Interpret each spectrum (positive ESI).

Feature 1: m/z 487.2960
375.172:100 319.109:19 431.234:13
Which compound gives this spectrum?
Tentatively CC(C)(C)c1cc2c(c(C(C)(C)C)c1)OP(=O)(O)Oc1c(cc(C(C)(C)C)cc1C(C)(C)C)C2 (C29H43O4P, [M+H]+). Class: Organic phosphoric acids and derivatives. (p = 0.54). Retention 6.2 min.
Assigned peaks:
  319.109 = C17H20O4P+
  375.172 = C21H28O4P+
  431.234 = C25H36O4P+ (loss of C4H8)
Chance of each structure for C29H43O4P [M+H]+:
  CC(C)(C)c1cc2c(c(C(C)(C)C)c1)OP(=O)(O)Oc1c(cc(C(C)(C)C)cc1C(C)(C)C)C2, p=0.54
  CC(C)(C)c1ccc2c(C(C)(C)C)c1Cc1c(C(C)(C)C)ccc(c1C(C)(C)C)OP(=O)(O)O2, p=0.04
  COP1(=O)Oc2c(cc(C(C)(C)C)cc2C(C)(C)C)-c2cc(C(C)(C)C)cc(C(C)(C)C)c2O1, p=0.04
  CC(C)(C)c1cc2c(c(C(C)(C)C)c1)Cc1c(cc(C(C)(C)C)cc1C(C)(C)C)OP(=O)(O)O2, p=0.04
  something else, p=0.34

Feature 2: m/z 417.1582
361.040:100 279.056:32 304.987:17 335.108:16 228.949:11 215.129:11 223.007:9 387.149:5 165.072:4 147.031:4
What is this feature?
Tentative composition C19H31O6P2+. This scan alone may not settle the call. Much of the strong signal is not assigned to this ion. Retention 6.4 min.

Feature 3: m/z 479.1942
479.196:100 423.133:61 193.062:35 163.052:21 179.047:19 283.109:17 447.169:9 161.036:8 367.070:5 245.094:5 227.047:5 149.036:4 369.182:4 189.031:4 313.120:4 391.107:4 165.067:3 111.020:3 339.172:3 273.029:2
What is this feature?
Tentative composition C21H37O8P2+. (p = 0.58). Retention 6.2 min.
Assigned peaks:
  111.020 = C2H8O3P+
  149.036 = C5H10O3P+
  161.036 = C6H10O3P+
  163.052 = C6H12O3P+
  165.067 = C6H14O3P+
  179.047 = C6H12O4P+
  189.031 = C7H10O4P+
  193.062 = C7H14O4P+
  227.047 = C10H12O4P+
  245.094 = C11H18O4P+
  273.029 = C7H15O7P2+
  283.109 = C14H20O4P+
  313.120 = C15H22O5P+
  339.172 = C18H28O4P+
  367.070 = C13H21O8P2+
  369.182 = C19H30O5P+
  391.107 = C16H25O7P2+ (loss of C5H12O)
  423.133 = C17H29O8P2+ (loss of C4H8)
  447.169 = C20H33O7P2+ (loss of CH4O)
  479.196 = C21H37O8P2+ precursor

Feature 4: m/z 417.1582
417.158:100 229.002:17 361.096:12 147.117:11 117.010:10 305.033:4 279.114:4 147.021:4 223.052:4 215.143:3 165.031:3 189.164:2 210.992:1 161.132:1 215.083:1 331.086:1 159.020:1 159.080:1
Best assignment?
Tentatively CC(C)(C)c1ccc(OP2OCC3(COP(O)OC3)CO2)c(C(C)(C)C)c1 (C19H30O6P2, [M+H]+). (p = 0.58). Retention 6.4 min.
Assigned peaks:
  147.021 = C5H8O3P+
  147.117 = C11H15+
  159.020 = C6H8O3P+
  159.080 = C11H11O+
  161.132 = C12H17+
  189.164 = C14H21+
  210.992 = C5H9O5P2+
  215.083 = C10H16O3P+
  215.143 = C15H19O+
  229.002 = C5H11O6P2+
  305.033 = C11H15O6P2+
  331.086 = C14H21O5P2+ (loss of C5H10O)
  361.096 = C15H23O6P2+ (loss of C4H8)
  417.158 = C19H31O6P2+ precursor
Chance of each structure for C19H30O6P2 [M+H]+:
  CC(C)(C)c1ccc(OP2OCC3(COP(O)OC3)CO2)c(C(C)(C)C)c1, p=0.58
  something else, p=0.42

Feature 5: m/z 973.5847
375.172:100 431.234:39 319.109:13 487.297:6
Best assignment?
Tentative composition C58H87O8P2+. This scan alone may not settle the call. (p = 0.79). Retention 5.9 min.
Chance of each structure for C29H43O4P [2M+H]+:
  CC(C)(C)c1cc2c(c(C(C)(C)C)c1)OP(=O)(O)Oc1c(cc(C(C)(C)C)cc1C(C)(C)C)C2, p=0.30
  something else, p=0.70

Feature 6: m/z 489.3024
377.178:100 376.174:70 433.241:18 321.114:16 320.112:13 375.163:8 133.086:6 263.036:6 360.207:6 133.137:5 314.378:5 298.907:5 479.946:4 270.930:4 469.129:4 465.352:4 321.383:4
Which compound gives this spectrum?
Tentative composition C29H44O4P+. The selected precursor is its M+2 isotope peak. Retention 6.0 min.

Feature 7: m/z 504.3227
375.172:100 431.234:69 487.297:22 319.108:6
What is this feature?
Tentatively CC(C)(C)c1cc2c(c(C(C)(C)C)c1)OP(=O)(O)Oc1c(cc(C(C)(C)C)cc1C(C)(C)C)C2 (C29H43O4P, [M+NH4]+). (p = 0.62). Retention 6.2 min.
Assigned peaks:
  319.108 = C17H20O4P+
  375.172 = C21H28O4P+
  431.234 = C25H36O4P+ (loss of C4H11N)
  487.297 = C29H44O4P+ (loss of NH3)
Chance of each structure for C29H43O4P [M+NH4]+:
  CC(C)(C)c1cc2c(c(C(C)(C)C)c1)OP(=O)(O)Oc1c(cc(C(C)(C)C)cc1C(C)(C)C)C2, p=0.62
  something else, p=0.38

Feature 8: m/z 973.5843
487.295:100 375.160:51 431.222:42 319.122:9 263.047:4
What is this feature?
Tentative composition C58H87O8P2+. This scan alone may not settle the call. (p = 0.82). Retention 6.1 min.
Assigned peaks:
  319.122 = C14H25O4P2+

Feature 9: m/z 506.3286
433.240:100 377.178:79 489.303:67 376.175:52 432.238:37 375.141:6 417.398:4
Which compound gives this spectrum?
Tentative composition C29H47NO4P+. The selected precursor is its M+2 isotope peak. (p = 0.65). Retention 5.9 min.

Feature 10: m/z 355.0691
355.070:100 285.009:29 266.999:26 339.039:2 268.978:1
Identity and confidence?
Likely siloxane background ion. (p = 0.95). Retention 6.4 min.

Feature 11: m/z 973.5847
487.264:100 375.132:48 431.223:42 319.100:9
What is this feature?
Tentative composition C58H87O8P2+. This scan alone may not settle the call. (p = 0.80). Retention 5.9 min.
Chance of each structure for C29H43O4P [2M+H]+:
  CC(C)(C)c1cc2c(c(C(C)(C)C)c1)OP(=O)(O)Oc1c(cc(C(C)(C)C)cc1C(C)(C)C)C2, p=0.30
  something else, p=0.70

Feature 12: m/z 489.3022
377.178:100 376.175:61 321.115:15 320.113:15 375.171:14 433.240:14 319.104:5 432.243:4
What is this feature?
Tentative composition C29H44O4P+. The selected precursor is its M+2 isotope peak. Retention 6.1 min.

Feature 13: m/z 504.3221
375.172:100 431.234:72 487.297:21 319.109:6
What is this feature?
Tentatively CC(C)(C)c1cc2c(c(C(C)(C)C)c1)OP(=O)(O)Oc1c(cc(C(C)(C)C)cc1C(C)(C)C)C2 (C29H43O4P, [M+NH4]+). (p = 0.62). Retention 6.0 min.
Assigned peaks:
  319.109 = C17H20O4P+
  375.172 = C21H28O4P+
  431.234 = C25H36O4P+ (loss of C4H11N)
  487.297 = C29H44O4P+ (loss of NH3)
Chance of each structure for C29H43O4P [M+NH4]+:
  CC(C)(C)c1cc2c(c(C(C)(C)C)c1)OP(=O)(O)Oc1c(cc(C(C)(C)C)cc1C(C)(C)C)C2, p=0.62
  something else, p=0.38

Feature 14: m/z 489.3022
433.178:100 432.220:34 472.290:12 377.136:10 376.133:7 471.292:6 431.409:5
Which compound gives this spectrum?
Tentative composition C29H44O4P+. The selected precursor is its M+2 isotope peak. Retention 6.1 min.

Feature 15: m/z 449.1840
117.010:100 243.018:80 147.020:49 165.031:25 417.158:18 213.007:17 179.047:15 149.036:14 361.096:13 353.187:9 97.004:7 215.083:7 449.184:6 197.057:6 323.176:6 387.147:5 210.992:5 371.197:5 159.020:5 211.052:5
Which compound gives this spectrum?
Tentative composition C20H35O7P2+. (p = 0.58). Retention 6.5 min.
Assigned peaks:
  97.004 = CH6O3P+
  147.020 = C5H8O3P+
  149.036 = C5H10O3P+
  159.020 = C6H8O3P+
  165.031 = C5H10O4P+
  179.047 = C6H12O4P+
  210.992 = C5H9O5P2+
  211.052 = C10H12O3P+
  213.007 = C5H11O5P2+
  215.083 = C10H16O3P+
  243.018 = C6H13O6P2+
  323.176 = C18H28O3P+
  353.187 = C19H30O4P+ (loss of CH5O3P)
  361.096 = C15H23O6P2+ (loss of C5H12O)
  387.147 = C18H29O5P2+ (loss of C2H6O2)
  417.158 = C19H31O6P2+ (loss of CH4O)
  449.184 = C20H35O7P2+ precursor

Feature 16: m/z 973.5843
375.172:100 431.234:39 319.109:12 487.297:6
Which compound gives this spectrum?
Tentative composition C58H87O8P2+. This scan alone may not settle the call. (p = 0.81). Retention 6.1 min.
Chance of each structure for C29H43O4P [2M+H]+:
  CC(C)(C)c1cc2c(c(C(C)(C)C)c1)OP(=O)(O)Oc1c(cc(C(C)(C)C)cc1C(C)(C)C)C2, p=0.30
  something else, p=0.70

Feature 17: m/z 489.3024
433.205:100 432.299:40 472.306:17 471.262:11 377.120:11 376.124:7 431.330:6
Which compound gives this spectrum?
Tentative composition C29H44O4P+. The selected precursor is its M+2 isotope peak. Retention 6.0 min.

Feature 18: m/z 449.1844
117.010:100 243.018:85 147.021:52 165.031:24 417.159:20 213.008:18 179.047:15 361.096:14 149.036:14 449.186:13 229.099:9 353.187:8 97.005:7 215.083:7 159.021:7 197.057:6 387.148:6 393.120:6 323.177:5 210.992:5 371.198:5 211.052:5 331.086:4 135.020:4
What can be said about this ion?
Tentative composition C20H35O7P2+. (p = 0.58). Retention 6.2 min.
Assigned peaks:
  97.005 = CH6O3P+
  135.020 = C4H8O3P+
  147.021 = C5H8O3P+
  149.036 = C5H10O3P+
  159.021 = C6H8O3P+
  165.031 = C5H10O4P+
  179.047 = C6H12O4P+
  210.992 = C5H9O5P2+
  211.052 = C10H12O3P+
  213.008 = C5H11O5P2+
  215.083 = C10H16O3P+
  229.099 = C11H18O3P+
  243.018 = C6H13O6P2+
  323.177 = C18H28O3P+
  331.086 = C14H21O5P2+
  353.187 = C19H30O4P+ (loss of CH5O3P)
  361.096 = C15H23O6P2+ (loss of C5H12O)
  387.148 = C18H29O5P2+ (loss of C2H6O2)
  393.120 = C16H27O7P2+ (loss of C4H8)
  417.159 = C19H31O6P2+ (loss of CH4O)
  449.186 = C20H35O7P2+ precursor

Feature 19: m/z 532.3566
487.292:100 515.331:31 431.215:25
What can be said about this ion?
Losses from the precursor: NH3 to 515.331. Formula candidates: C38H46NO+ (score 0.39, explains 69%); C30H50N3O3S+ (score 0.14, explains 69%); C26H50N3O8+ (score 0.12, explains 73%). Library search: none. Retention 6.0 min.

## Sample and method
MS platform: LTQ Velos ETD
Sample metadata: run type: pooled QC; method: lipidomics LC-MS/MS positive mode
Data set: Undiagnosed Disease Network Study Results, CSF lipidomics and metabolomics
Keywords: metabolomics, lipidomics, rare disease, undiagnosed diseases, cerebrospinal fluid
